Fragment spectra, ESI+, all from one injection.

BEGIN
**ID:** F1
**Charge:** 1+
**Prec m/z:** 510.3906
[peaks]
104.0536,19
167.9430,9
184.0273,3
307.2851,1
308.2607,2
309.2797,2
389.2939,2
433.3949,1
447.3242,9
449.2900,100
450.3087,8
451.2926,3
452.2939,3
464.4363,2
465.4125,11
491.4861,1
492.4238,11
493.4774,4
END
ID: The ion is C26H57NO6P+. A better scan would help confirm this. Some main peaks are unassigned, so the spectrum may be mixed. tR 25.2 min.

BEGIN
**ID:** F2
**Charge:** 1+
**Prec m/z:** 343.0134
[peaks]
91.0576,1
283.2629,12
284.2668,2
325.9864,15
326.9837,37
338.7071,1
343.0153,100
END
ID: Likely inorganic or metal-containing ion. Confidence 0.80. tR 25.5 min.

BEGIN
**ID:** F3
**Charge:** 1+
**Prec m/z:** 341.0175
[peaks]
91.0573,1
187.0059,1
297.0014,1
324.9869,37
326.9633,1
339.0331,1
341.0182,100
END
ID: Tentative formulas, best first: C14H14ClN2O2S2+ (77% of fragment height). tR 25.3 min.

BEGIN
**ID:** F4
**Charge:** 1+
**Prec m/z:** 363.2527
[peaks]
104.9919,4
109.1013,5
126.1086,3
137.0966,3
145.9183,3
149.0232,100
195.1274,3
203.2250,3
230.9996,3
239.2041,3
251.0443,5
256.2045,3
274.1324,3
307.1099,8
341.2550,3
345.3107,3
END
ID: Tentative formulas, best first: C22H35O4+ (37% of fragment height). Low-mass fragments fit 109.1013 C8H13+. tR 24.5 min.

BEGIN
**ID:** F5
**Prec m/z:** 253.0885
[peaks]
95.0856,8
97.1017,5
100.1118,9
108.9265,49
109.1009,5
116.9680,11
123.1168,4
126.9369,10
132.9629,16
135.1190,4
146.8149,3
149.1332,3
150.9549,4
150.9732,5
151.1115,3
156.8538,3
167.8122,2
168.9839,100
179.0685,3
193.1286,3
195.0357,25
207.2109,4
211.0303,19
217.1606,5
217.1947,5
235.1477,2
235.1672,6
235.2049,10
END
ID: Low-mass fragments fit 109.1009 C8H13+, 97.1017 C7H13+, 95.0856 C7H11+. tR 24.7 min.

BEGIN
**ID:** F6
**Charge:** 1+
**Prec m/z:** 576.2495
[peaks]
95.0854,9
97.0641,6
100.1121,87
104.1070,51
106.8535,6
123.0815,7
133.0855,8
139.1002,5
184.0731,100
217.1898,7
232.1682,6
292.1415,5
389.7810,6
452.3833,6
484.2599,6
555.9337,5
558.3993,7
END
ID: Low-mass fragments fit 104.1070 C5H14NO+, 100.1121 C6H14N+, 95.0854 C7H11+. tR 25.5 min.

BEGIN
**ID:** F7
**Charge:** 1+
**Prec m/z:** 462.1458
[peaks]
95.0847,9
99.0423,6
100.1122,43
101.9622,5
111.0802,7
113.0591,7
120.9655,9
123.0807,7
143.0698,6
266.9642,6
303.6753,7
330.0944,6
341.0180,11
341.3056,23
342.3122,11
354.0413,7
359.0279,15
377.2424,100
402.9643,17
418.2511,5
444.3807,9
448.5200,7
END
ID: Low-mass fragments fit 123.0807 C8H11O+, 100.1122 C6H14N+. tR 24.8 min.

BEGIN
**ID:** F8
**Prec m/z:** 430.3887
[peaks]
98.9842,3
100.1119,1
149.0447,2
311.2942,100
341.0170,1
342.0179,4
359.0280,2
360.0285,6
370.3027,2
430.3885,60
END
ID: Ion formula probably C25H52NO4+. Confidence 0.57. tR 24.8 min.
Peak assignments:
- 311.2942 C20H39O2+
- 430.3885 C25H52NO4+ precursor

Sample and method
Species: Mus musculus
Instrument: LTQ Orbitrap Velos Pro
Preparation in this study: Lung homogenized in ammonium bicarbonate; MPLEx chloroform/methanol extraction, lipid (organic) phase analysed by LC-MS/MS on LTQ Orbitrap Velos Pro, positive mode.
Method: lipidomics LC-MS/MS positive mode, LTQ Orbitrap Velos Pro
Material: lung
Time: 7 days
Project: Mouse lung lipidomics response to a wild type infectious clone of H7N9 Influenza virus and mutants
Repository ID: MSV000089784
